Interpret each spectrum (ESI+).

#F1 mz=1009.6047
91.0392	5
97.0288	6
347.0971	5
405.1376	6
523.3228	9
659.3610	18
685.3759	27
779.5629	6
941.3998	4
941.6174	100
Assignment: Fragments with one fitting formula: 97.0288 C5H5O2+, 91.0392 C3H7O3+. No formula scored well. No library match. tR 13.5 min.

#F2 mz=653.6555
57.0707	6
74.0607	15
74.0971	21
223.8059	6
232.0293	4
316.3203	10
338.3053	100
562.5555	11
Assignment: Fragments with one fitting formula: 74.0971 C4H12N+, 74.0607 C3H8NO+. No formula scored well. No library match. tR 13.7 min.

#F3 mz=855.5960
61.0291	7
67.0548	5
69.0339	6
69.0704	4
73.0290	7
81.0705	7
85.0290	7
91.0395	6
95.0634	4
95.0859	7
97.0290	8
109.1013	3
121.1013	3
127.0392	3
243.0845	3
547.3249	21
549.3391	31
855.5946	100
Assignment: Fragments with one fitting formula: 127.0392 C6H7O3+, 121.1013 C9H13+, 109.1013 C8H13+, 97.0290 C5H5O2+, 95.0859 C7H11+, 91.0395 C3H7O3+, 85.0290 C4H5O2+, 81.0705 C6H9+, 73.0290 C3H5O2+, 69.0704 C5H9+, 69.0339 C4H5O+, 67.0548 C5H7+, 61.0291 C2H5O2+. No formula scored well. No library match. tR 13.7 min.

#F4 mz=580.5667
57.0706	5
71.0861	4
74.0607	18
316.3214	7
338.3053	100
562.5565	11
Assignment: Ion C37H74NO3+, likely [M+H]+ of C37H73NO3; structure open. tR 13.8 min.

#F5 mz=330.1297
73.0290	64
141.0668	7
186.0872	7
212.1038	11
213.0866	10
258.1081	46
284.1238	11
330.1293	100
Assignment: Best ion formula, uncertain: C13H20N3O7+. tR 13.9 min.
Peak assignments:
- 73.0290 = C3H5O2+
- 141.0668 = C6H9N2O2+
- 186.0872 = C7H12N3O3+
- 212.1038 = C9H14N3O3+
- 330.1293 = C13H20N3O7+ (precursor)

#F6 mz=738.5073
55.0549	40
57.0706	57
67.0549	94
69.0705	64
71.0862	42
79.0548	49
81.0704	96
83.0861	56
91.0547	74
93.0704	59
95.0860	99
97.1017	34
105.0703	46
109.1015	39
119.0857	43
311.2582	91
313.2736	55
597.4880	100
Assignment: Ion formula C41H73NO8P+; adduct and structure open. tR 14.0 min.
Peak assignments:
- 55.0549 = C4H7+
- 57.0706 = C4H9+
- 67.0549 = C5H7+
- 69.0705 = C5H9+
- 71.0862 = C5H11+
- 79.0548 = C6H7+
- 81.0704 = C6H9+
- 83.0861 = C6H11+
- 91.0547 = C7H7+
- 93.0704 = C7H9+
- 95.0860 = C7H11+
- 97.1017 = C7H13+
- 105.0703 = C8H9+
- 109.1015 = C8H13+
- 119.0857 = C9H11+
- 311.2582 = C19H35O3+

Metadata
Source: Porphyra
Mass spectrometer: Q Exactive HF
Preparation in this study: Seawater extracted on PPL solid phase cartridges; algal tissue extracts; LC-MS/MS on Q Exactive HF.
Setting: kelp forest site 2
Material: algal tissue extract
Data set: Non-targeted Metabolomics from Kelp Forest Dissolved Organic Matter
